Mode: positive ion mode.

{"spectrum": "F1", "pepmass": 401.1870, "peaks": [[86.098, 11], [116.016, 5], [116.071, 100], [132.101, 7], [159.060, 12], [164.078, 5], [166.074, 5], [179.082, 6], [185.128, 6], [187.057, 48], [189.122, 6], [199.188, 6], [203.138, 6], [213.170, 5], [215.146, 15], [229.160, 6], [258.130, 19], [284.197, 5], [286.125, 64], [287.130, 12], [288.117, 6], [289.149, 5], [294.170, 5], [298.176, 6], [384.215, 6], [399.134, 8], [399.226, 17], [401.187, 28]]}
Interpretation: Ion formula probably C17H29N4O5S+. RT 150 s.
Fragment ions: 401.187 = C17H29N4O5S+ (precursor) | 298.176 = C14H24N3O4+ | 294.170 = C16H24NO4+ | 288.117 = C15H18N3OS+ | 286.125 = C12H20N3O3S+ | 284.197 = C14H26N3O3+ | 213.170 = C13H25S+ | 203.138 = C9H19N2O3+ | 185.128 = C9H17N2O2+ | 179.082 = C9H11N2O2+ | 159.060 = C6H11N2OS+ | 116.071 = C5H10NO2+ | 116.016 = C4H6NOS+ | 86.098 = C5H12N+

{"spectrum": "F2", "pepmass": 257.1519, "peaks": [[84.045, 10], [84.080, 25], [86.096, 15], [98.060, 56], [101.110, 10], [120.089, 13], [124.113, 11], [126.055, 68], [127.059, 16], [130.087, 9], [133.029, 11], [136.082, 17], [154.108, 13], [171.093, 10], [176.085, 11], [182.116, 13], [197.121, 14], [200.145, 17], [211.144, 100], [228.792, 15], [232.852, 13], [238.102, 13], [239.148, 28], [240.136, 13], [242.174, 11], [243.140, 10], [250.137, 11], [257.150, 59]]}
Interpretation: Ion formula probably C12H21N2O4+. RT 152 s.
Fragment ions: 257.150 = C12H21N2O4+ (precursor) | 211.144 = C11H19N2O2+ | 171.093 = C11H11N2+ | 133.029 = C8H5O2+ | 130.087 = C6H12NO2+ | 126.055 = C6H8NO2+ | 124.113 = C8H14N+ | 98.060 = C5H8NO+ | 86.096 = C5H12N+ | 84.080 = C5H10N+ | 84.045 = C4H6NO+
Chance of each structure for C12H20N2O4 [M+H]+: 2-amino-3-(4-hexyl-3-oxo-1,2-oxazol-5-yl)propanoic acid, CCCCCCc1c(CC(N)C(=O)O)o[nH]c1=O 0.15 | CC(C)CC(NC(=O)C1CCC(=O)NC1)C(=O)O 0.04 | CCC(C)C(NC(=O)C1CCC(=O)NC1)C(=O)O 0.04 | other 0.77

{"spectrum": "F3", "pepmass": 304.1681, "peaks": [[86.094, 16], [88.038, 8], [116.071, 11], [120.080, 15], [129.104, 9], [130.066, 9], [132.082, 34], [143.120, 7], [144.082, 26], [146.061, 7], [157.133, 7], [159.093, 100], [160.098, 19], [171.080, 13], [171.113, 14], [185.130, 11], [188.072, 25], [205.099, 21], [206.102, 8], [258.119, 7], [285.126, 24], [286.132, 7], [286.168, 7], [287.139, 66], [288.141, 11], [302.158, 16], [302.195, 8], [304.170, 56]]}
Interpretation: Tentatively tryptophylvaline, CC(C)C(NC(=O)C(N)Cc1c[nH]c2ccccc12)C(=O)O or a related isomer (C16H21N3O3, [M+H]+). Class: Carboxylic acids and derivatives. RT 153 s.
Fragment ions: 304.170 = C16H22N3O3+ (precursor) | 287.139 = C16H19N2O3+ | 205.099 = C11H13N2O2+ | 188.072 = C11H10NO2+ | 185.130 = C9H17N2O2+ | 171.113 = C8H15N2O2+ | 159.093 = C10H11N2+ | 157.133 = C8H17N2O+ | 146.061 = C9H8NO+ | 144.082 = C10H10N+ | 143.120 = C7H15N2O+ | 132.082 = C9H10N+ | 130.066 = C9H8N+ | 129.104 = C6H13N2O+ | 120.080 = C8H10N+ | 116.071 = C5H10NO2+
Chance of each structure for C16H21N3O3 [M+H]+: tryptophylvaline, CC(C)C(NC(=O)C(N)Cc1c[nH]c2ccccc12)C(=O)O 0.51 | Val-trp, CC(C)C(N)C(=O)NC(Cc1c[nH]c2ccccc12)C(=O)O 0.11 | other 0.38

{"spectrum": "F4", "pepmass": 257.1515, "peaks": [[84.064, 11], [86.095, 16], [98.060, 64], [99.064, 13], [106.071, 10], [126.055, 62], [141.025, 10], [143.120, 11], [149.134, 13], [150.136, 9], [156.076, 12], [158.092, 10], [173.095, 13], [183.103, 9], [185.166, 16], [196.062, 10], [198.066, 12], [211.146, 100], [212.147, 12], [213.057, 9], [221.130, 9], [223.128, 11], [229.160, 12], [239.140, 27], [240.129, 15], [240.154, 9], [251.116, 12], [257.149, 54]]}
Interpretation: Ion C12H21N2O4+, likely [M+H]+ of C12H20N2O4; structure open. Class: Carboxylic acids and derivatives. RT 153 s.
Fragment ions: 257.149 = C12H21N2O4+ (precursor) | 239.140 = C12H19N2O3+ | 221.130 = C12H17N2O2+ | 211.146 = C11H19N2O2+ | 185.166 = C10H21N2O+ | 183.103 = C10H15O3+ | 149.134 = C11H17+ | 143.120 = C7H15N2O+ | 126.055 = C6H8NO2+ | 98.060 = C5H8NO+ | 86.095 = C5H12N+

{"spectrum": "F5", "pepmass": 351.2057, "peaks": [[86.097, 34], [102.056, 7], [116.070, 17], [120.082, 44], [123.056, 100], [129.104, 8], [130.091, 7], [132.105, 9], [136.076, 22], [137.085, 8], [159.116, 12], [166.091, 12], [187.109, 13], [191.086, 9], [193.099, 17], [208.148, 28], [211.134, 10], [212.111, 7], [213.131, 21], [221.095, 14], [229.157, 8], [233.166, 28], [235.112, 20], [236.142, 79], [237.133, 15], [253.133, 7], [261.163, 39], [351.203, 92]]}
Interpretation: Ion C17H27N4O4+, likely [M+H]+ of C17H26N4O4; structure open. Class: Carboxylic acids and derivatives. This scan alone may not settle the call. RT 153 s.
Fragment ions: 351.203 = C17H27N4O4+ (precursor) | 261.163 = C15H21N2O2+ | 233.166 = C14H21N2O+ | 229.157 = C11H21N2O3+ | 221.095 = C11H13N2O3+ | 211.134 = C12H19O3+ | 193.099 = C10H13N2O2+ | 191.086 = C15H11+ | 187.109 = C8H15N2O3+ | 159.116 = C12H15+ | 136.076 = C8H10NO+ | 129.104 = C6H13N2O+ | 123.056 = C6H7N2O+ | 120.082 = C8H10N+ | 102.056 = C4H8NO2+ | 86.097 = C5H12N+

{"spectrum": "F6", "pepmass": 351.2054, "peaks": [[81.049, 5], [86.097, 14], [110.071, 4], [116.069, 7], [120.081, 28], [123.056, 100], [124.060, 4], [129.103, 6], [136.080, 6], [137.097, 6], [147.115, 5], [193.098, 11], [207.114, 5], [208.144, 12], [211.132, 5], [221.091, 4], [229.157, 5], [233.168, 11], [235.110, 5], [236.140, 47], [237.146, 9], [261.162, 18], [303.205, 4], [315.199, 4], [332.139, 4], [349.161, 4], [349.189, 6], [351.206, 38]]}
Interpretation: Ion formula probably C17H27N4O4+. RT 154 s.
Fragment ions: 351.206 = C17H27N4O4+ (precursor) | 261.162 = C15H21N2O2+ | 236.140 = C12H18N3O2+ | 235.110 = C12H15N2O3+ | 229.157 = C11H21N2O3+ | 208.144 = C11H18N3O+ | 207.114 = C11H15N2O2+ | 193.098 = C10H13N2O2+ | 147.115 = C6H15N2O2+ | 137.097 = C9H13O+ | 129.103 = C6H13N2O+ | 123.056 = C6H7N2O+ | 120.081 = C8H10N+ | 86.097 = C5H12N+

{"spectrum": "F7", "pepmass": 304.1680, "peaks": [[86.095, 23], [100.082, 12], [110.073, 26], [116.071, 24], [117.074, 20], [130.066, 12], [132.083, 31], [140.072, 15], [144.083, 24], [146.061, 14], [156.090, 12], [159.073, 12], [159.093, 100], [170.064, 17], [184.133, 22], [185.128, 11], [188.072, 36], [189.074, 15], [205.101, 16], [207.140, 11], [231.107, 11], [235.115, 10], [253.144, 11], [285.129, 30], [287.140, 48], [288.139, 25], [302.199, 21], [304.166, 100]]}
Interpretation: Tentatively Val-trp, CC(C)C(N)C(=O)NC(Cc1c[nH]c2ccccc12)C(=O)O or a related isomer (C16H21N3O3, [M+H]+). RT 154 s.
Fragment ions: 304.166 = C16H22N3O3+ (precursor) | 287.140 = C16H19N2O3+ | 207.140 = C13H19O2+ | 188.072 = C11H10NO2+ | 185.128 = C9H17N2O2+ | 184.133 = C10H18NO2+ | 159.093 = C10H11N2+ | 146.061 = C9H8NO+ | 140.072 = C7H10NO2+ | 130.066 = C9H8N+ | 116.071 = C5H10NO2+
Chance of each structure for C16H21N3O3 [M+H]+: tryptophylvaline, CC(C)C(NC(=O)C(N)Cc1c[nH]c2ccccc12)C(=O)O 0.20 | Val-trp, CC(C)C(N)C(=O)NC(Cc1c[nH]c2ccccc12)C(=O)O 0.09 | 2-(2-aminopentanoylamino)-3-(1H-indol-3-yl)propanoic acid, CCCC(N)C(=O)NC(Cc1c[nH]c2ccccc12)C(=O)O 0.06 | CCCC(NC(=O)C(N)Cc1c[nH]c2ccccc12)C(=O)O (in silico) 0.03 | other 0.62

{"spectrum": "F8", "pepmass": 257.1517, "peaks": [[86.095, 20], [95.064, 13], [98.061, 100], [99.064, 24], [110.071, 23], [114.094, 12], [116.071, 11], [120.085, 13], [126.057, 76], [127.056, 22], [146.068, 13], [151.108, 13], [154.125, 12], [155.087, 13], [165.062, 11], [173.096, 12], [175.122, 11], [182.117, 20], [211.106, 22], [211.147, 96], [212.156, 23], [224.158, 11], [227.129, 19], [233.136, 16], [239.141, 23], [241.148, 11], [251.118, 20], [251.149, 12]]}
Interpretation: Ion formula probably C12H21N2O4+. Class: Carboxylic acids and derivatives. RT 154 s.
Fragment ions: 239.141 = C12H19N2O3+ | 211.147 = C11H19N2O2+ | 182.117 = C10H16NO2+ | 175.122 = C11H15N2+ | 151.108 = C5H15N2O3+ | 127.056 = C10H7+ | 126.057 = C6H8NO2+ | 116.071 = C5H10NO2+ | 98.061 = C5H8NO+ | 86.095 = C5H12N+

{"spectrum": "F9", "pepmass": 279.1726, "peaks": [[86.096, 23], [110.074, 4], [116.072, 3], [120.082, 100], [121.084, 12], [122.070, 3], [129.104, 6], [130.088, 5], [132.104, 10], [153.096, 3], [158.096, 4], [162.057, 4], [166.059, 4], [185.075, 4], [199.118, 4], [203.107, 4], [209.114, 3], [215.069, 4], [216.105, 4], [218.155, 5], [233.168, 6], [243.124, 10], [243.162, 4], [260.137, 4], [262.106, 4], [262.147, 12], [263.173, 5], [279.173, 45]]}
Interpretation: Tentatively H-Phe-Leu-OH, CC(C)CC(NC(=O)C(N)Cc1ccccc1)C(=O)O or a related isomer (C15H22N2O3, [M+H]+). Class: Carboxylic acids and derivatives. RT 154 s.
Fragment ions: 279.173 = C15H23N2O3+ (precursor) | 262.147 = C15H20NO3+ | 233.168 = C14H21N2O+ | 218.155 = C14H20NO+ | 216.105 = C13H14NO2+ | 162.057 = C9H8NO2+ | 158.096 = C11H12N+ | 132.104 = C6H14NO2+ | 130.088 = C6H12NO2+ | 129.104 = C6H13N2O+ | 120.082 = C8H10N+ | 86.096 = C5H12N+

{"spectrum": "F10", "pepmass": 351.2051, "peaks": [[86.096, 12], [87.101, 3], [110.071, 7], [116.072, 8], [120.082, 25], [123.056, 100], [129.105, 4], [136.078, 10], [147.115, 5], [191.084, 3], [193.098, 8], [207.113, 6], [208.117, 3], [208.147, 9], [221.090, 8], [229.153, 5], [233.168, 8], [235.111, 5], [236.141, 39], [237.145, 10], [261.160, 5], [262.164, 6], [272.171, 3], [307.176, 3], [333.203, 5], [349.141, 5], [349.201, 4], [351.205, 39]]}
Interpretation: Ion formula probably C17H27N4O4+. RT 155 s.
Fragment ions: 351.205 = C17H27N4O4+ (precursor) | 261.160 = C15H21N2O2+ | 236.141 = C12H18N3O2+ | 233.168 = C14H21N2O+ | 207.113 = C11H15N2O2+ | 193.098 = C10H13N2O2+ | 147.115 = C6H15N2O2+ | 123.056 = C6H7N2O+ | 120.082 = C8H10N+ | 116.072 = C5H10NO2+ | 110.071 = C5H8N3+ | 86.096 = C5H12N+

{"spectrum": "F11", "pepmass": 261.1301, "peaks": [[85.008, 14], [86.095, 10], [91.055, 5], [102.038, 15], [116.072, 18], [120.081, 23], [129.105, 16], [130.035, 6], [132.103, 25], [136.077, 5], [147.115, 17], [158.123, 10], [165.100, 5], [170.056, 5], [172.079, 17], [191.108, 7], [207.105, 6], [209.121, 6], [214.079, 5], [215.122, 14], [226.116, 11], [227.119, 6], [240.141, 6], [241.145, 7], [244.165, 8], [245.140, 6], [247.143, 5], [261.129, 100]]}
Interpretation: Ion formula probably C11H21N2O3S+. This scan alone may not settle the call. RT 155 s.
Fragment ions: 261.129 = C11H21N2O3S+ (precursor) | 215.122 = C10H19N2OS+ | 207.105 = C9H19O3S+ | 172.079 = C8H14NOS+ | 147.115 = C6H15N2O2+ | 136.077 = C8H10NO+ | 132.103 = C6H14NO2+ | 120.081 = C8H10N+ | 116.072 = C5H10NO2+ | 102.038 = C4H8NS+ | 91.055 = C7H7+ | 86.095 = C5H12N+

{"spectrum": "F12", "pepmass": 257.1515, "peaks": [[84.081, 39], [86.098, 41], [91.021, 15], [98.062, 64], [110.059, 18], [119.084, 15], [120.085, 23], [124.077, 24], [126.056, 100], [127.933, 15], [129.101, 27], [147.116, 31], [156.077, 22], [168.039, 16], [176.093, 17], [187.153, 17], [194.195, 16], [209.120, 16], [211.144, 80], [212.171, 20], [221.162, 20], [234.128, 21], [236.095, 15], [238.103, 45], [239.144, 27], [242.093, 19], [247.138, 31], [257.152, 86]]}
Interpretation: Ion formula probably C12H21N2O4+. RT 155 s.

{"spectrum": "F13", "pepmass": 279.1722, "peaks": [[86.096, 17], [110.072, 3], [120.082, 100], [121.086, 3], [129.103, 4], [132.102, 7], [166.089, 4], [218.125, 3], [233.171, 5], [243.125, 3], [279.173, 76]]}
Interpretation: Tentatively H-Phe-Leu-OH, CC(C)CC(NC(=O)C(N)Cc1ccccc1)C(=O)O or a related isomer (C15H22N2O3, [M+H]+). Class: Carboxylic acids and derivatives. RT 156 s.
Fragment ions: 279.173 = C15H23N2O3+ (precursor) | 132.102 = C6H14NO2+ | 129.103 = C6H13N2O+ | 120.082 = C8H10N+ | 86.096 = C5H12N+

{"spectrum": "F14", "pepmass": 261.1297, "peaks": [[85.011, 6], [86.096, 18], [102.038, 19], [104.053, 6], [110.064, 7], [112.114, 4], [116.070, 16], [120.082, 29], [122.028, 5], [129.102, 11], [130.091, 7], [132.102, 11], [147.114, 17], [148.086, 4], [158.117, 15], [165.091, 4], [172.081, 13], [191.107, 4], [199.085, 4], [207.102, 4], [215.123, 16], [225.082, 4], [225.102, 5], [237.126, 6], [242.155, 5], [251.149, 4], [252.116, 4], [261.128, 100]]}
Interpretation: Ion formula probably C11H21N2O3S+. This scan alone may not settle the call. RT 156 s.
Fragment ions: 261.128 = C11H21N2O3S+ (precursor) | 215.123 = C10H19N2OS+ | 172.081 = C8H14NOS+ | 165.091 = C10H13O2+ | 147.114 = C6H15N2O2+ | 132.102 = C6H14NO2+ | 129.102 = C6H13N2O+ | 122.028 = C3H8NO2S+ | 120.082 = C8H10N+ | 116.070 = C5H10NO2+ | 112.114 = C7H14N+ | 104.053 = C4H10NS+ | 102.038 = C4H8NS+ | 86.096 = C5H12N+ | 85.011 = C4H5S+

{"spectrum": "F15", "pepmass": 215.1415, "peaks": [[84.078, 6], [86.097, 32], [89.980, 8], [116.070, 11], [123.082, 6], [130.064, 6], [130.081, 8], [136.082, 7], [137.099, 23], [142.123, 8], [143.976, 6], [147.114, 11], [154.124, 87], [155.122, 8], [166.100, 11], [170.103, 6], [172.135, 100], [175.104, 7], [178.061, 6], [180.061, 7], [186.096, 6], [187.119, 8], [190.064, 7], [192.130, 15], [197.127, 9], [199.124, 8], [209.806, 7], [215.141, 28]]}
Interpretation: Ion C10H19N2O3+, likely [M+H]+ of C10H18N2O3; structure open. This scan alone may not settle the call. RT 156 s.
Fragment ions: 215.141 = C10H19N2O3+ (precursor) | 172.135 = C9H18NO2+ | 154.124 = C9H16NO+ | 147.114 = C6H15N2O2+ | 142.123 = C8H16NO+ | 123.082 = C8H11O+ | 116.070 = C5H10NO2+ | 86.097 = C5H12N+
Chance of each structure for C10H18N2O3 [M+H]+: Dethiobiotin, CC1NC(=O)NC1CCCCCC(=O)O 0.32 | 2-[1-[(carbamoylamino)methyl]cyclohexyl]acetic acid, NC(=O)NCC1(CC(=O)O)CCCCC1 0.13 | other 0.55

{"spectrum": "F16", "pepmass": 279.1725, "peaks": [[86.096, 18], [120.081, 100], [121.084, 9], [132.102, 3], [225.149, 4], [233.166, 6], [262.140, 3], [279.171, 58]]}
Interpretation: Tentatively H-Phe-Leu-OH, CC(C)CC(NC(=O)C(N)Cc1ccccc1)C(=O)O or a related isomer (C15H22N2O3, [M+H]+). Class: Carboxylic acids and derivatives. RT 157 s.
Fragment ions: 279.171 = C15H23N2O3+ (precursor) | 233.166 = C14H21N2O+ | 120.081 = C8H10N+ | 86.096 = C5H12N+

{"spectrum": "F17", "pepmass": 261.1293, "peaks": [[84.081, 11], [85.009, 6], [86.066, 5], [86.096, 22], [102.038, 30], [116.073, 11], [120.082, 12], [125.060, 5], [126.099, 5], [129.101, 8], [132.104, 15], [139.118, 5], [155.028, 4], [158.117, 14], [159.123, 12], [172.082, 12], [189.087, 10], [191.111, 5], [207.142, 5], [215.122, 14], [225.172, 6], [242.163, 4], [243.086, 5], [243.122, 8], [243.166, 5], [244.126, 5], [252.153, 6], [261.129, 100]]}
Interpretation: Ion C11H21N2O3S+, likely [M+H]+ of C11H20N2O3S; structure open. Class: Carboxylic acids and derivatives. This scan alone may not settle the call. RT 157 s.
Fragment ions: 261.129 = C11H21N2O3S+ (precursor) | 215.122 = C10H19N2OS+ | 191.111 = C9H19O2S+ | 172.082 = C8H14NOS+ | 158.117 = C8H16NO2+ | 132.104 = C6H14NO2+ | 129.101 = C6H13N2O+ | 125.060 = C7H9O2+ | 120.082 = C8H10N+ | 116.073 = C5H10NO2+ | 102.038 = C4H8NS+ | 86.096 = C5H12N+ | 84.081 = C5H10N+

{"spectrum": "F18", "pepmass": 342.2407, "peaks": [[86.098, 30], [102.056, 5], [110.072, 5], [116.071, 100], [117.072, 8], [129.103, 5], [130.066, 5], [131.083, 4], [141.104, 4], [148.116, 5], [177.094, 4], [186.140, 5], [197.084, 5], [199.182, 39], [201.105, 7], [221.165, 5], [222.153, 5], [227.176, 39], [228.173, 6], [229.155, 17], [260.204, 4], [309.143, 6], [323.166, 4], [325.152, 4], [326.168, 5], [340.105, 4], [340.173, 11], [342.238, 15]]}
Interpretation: Ion formula probably C17H32N3O4+. RT 157 s.
Fragment ions: 342.238 = C17H32N3O4+ (precursor) | 229.155 = C11H21N2O3+ | 227.176 = C12H23N2O2+ | 221.165 = C13H21N2O+ | 199.182 = C11H23N2O+ | 141.104 = C7H13N2O+ | 131.083 = C5H11N2O2+ | 130.066 = C9H8N+ | 129.103 = C6H13N2O+ | 116.071 = C5H10NO2+ | 110.072 = C5H8N3+ | 102.056 = C4H8NO2+ | 86.098 = C5H12N+
Chance of each structure for C17H31N3O4 [M+H]+: Ile-Ile-Pro, CCC(C)C(N)C(=O)NC(C(=O)N1CCCC1C(=O)O)C(C)CC 0.18 | Leu-Ile-Pro, CCC(C)C(NC(=O)C(N)CC(C)C)C(=O)N1CCCC1C(=O)O 0.14 | Leu-Leu-Pro, CC(C)CC(N)C(=O)NC(CC(C)C)C(=O)N1CCCC1C(=O)O 0.12 | Ile-Leu-Pro, CCC(C)C(N)C(=O)NC(CC(C)C)C(=O)N1CCCC1C(=O)O 0.12 | other 0.44

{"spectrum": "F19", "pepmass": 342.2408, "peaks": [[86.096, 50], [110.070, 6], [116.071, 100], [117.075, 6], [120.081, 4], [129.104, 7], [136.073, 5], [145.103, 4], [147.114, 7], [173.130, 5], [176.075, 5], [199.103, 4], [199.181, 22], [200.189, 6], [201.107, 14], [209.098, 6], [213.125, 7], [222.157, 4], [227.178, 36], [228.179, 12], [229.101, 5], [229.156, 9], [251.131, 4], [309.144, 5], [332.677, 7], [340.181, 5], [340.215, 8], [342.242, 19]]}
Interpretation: Ion formula probably C17H32N3O4+. RT 158 s.
Fragment ions: 342.242 = C17H32N3O4+ (precursor) | 229.156 = C11H21N2O3+ | 227.178 = C12H23N2O2+ | 213.125 = C10H17N2O3+ | 199.181 = C11H23N2O+ | 173.130 = C8H17N2O2+ | 147.114 = C6H15N2O2+ | 136.073 = C3H10N3O3+ | 129.104 = C6H13N2O+ | 116.071 = C5H10NO2+ | 110.070 = C5H8N3+ | 86.096 = C5H12N+
Chance of each structure for C17H31N3O4 [M+H]+: Ile-Ile-Pro, CCC(C)C(N)C(=O)NC(C(=O)N1CCCC1C(=O)O)C(C)CC 0.18 | Leu-Ile-Pro, CCC(C)C(NC(=O)C(N)CC(C)C)C(=O)N1CCCC1C(=O)O 0.15 | Ile-Leu-Pro, CCC(C)C(N)C(=O)NC(CC(C)C)C(=O)N1CCCC1C(=O)O 0.14 | Leu-Leu-Pro, CC(C)CC(N)C(=O)NC(CC(C)C)C(=O)N1CCCC1C(=O)O 0.13 | other 0.40

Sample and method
Organism: Mus musculus
Instrument: maXis
Material: feces
Treatment: high-fat diet
Method: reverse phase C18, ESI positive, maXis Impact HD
Antibiotics: none
Extract: ethanol-water (9:1)
Time: 6 months
Genotype: Cd8a knockout
Strain: C57Bl/6
Health: obese, CD8KO
Project: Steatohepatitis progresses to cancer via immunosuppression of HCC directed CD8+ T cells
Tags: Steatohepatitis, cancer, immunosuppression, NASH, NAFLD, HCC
